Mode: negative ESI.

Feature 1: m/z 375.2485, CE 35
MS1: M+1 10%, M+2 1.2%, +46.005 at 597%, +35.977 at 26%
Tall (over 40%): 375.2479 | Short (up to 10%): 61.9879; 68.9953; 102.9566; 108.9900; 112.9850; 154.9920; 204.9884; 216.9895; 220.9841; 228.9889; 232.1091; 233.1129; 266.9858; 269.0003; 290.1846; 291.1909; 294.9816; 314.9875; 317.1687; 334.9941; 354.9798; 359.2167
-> Best ion formula, uncertain: C21H32N3O3-. What was isolated is the M+1 isotope of that ion. Retention 9.5 min.

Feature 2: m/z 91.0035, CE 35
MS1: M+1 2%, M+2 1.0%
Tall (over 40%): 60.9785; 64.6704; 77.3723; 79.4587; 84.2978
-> Likely inorganic or metal-containing ion. A better scan would help confirm this. Retention 9.5 min.

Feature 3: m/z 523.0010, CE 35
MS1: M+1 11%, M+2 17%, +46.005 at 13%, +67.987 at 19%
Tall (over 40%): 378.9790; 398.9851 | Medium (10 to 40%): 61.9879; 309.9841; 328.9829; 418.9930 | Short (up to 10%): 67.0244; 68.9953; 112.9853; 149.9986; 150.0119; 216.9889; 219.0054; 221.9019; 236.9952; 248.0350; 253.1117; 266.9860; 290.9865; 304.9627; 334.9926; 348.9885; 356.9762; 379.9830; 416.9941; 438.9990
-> Likely inorganic or metal-containing ion. Retention 9.5 min.

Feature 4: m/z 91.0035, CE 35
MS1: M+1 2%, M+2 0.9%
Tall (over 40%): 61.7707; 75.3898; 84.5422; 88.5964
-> Likely inorganic or metal-containing ion. A better scan would help confirm this. Retention 9.5 min.

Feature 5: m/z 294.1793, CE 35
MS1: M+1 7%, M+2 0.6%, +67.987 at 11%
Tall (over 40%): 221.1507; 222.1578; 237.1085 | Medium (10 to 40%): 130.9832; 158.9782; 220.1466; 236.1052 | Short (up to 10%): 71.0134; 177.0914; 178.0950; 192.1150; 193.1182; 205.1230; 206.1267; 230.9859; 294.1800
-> Composition C17H25O4-; not identified further. What was isolated is the M+1 isotope of that ion. Retention 9.6 min.

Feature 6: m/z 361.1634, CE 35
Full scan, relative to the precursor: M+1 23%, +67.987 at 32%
Tall (over 40%): 221.1544 [C14H21O2-]; 236.1051 [C13H16O4-•]; 293.1757 [C17H25O4- loss of CHNaO2] | Medium (10 to 40%): 71.0134 [C3H3O2-]; 192.1151 [C12H16O2-•]; 193.1591 [C13H21O-]; 204.9890; 220.1464 [C14H20O2-•]; 254.9859; 320.9778 | Short (up to 10%): 68.9953; 89.0239 [C3H5O3-]; 92.9953 [C3H2NaO2-]; 112.9850 [C2H2NaO4-]; 136.0888; 157.0114 [C4H6NaO5-]; 218.0948; 222.1572; 237.1088; 242.9856; 249.1865; 340.9835; 361.1630 [C18H26NaO6- precursor]
-> Tentatively CC(C)(C)C1=CC(O)(CCC(=O)O)C=C(C(C)(C)C)C1=O (C17H26O4, [M-H+HCOONa]-). Another ion of the same compound would help confirm this. Retention 9.6 min.

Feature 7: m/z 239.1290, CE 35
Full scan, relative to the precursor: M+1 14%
Tall (over 40%): 102.9566; 154.0631 [C8H10O3-•]; 195.1390 [C12H19O2- loss of CO2] | Medium (10 to 40%): 142.0527; 167.1434 [C11H19O- loss of C2O3]; 211.0764; 228.9572
-> Composition C13H19O4-; not identified further. Retention 9.6 min.
Candidates for C13H20O4 [M-H]-, with the chance of each: CC(C)CC(=O)C1=C(O)C(CC(C)C)OC1=O (0.10) | other (0.90)

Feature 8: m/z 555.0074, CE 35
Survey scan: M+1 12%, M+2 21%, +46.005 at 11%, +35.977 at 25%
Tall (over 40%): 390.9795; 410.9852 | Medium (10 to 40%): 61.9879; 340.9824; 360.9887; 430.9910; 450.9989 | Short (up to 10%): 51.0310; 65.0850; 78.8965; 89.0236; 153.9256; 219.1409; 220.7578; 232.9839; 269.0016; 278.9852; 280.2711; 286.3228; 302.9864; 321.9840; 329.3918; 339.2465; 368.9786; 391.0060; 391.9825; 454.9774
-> Likely inorganic or metal-containing ion. Retention 9.6 min.

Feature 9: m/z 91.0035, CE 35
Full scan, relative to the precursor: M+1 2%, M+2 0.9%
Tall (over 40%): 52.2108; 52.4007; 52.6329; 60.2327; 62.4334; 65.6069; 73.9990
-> Likely inorganic or metal-containing ion. A better scan would help confirm this. Retention 9.6 min.

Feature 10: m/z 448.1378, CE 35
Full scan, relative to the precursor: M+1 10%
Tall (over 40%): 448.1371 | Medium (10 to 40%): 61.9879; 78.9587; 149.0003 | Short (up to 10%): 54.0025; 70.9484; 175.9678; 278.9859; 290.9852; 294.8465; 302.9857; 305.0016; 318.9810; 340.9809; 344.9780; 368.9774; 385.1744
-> Ranked ion formulas (unconfirmed): C18H27NO10P- (score 0.34, explains 35%). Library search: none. Retention 9.6 min.

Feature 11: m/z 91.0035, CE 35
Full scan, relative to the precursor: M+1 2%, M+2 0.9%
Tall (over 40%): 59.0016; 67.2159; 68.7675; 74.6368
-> Likely inorganic or metal-containing ion. A better scan would help confirm this. Retention 9.7 min.

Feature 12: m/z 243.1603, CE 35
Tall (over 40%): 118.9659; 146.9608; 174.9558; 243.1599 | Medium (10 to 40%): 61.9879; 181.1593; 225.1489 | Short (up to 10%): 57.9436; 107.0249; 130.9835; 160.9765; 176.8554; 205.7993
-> Composition C13H23O4-; not identified further. Some main peaks are unassigned, so the spectrum may be mixed. The spectrum may be mixed. Retention 9.7 min.

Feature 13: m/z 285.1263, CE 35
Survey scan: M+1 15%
Tall (over 40%): 78.9587 [O3P-] | Short (up to 10%): 285.1257 [C14H22O4P- precursor]
-> Likely formula C14H23O4P ([M-H]-, ion C14H22O4P-). Retention 9.7 min.
Candidates for C14H23O4P [M-H]-, with the chance of each: (4-octylphenyl) dihydrogen phosphate, CCCCCCCCc1ccc(OP(=O)(O)O)cc1 (0.17) | other (0.83)

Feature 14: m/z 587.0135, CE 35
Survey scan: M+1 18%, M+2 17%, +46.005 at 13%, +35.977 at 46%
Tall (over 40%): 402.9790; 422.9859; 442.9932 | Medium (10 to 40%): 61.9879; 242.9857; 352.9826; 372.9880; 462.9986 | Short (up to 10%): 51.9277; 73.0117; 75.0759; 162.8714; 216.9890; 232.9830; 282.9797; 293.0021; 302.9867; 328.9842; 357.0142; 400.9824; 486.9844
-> Likely inorganic or metal-containing ion. Retention 9.7 min.

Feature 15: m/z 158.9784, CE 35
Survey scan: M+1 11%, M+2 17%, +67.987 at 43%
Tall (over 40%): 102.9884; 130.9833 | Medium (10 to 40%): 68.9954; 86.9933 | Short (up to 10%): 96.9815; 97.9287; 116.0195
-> Likely magnesium adduct ion: MgC3H3O6-. Retention 9.7 min.

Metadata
Organism: Vibrio cholerae
Acquired on: Thermo Fusion Orbitrap
This injection: method: rp neg; strain: N16961 background; material: bacterial cells; sample source: Bacterial origin; factor: mutanat
Data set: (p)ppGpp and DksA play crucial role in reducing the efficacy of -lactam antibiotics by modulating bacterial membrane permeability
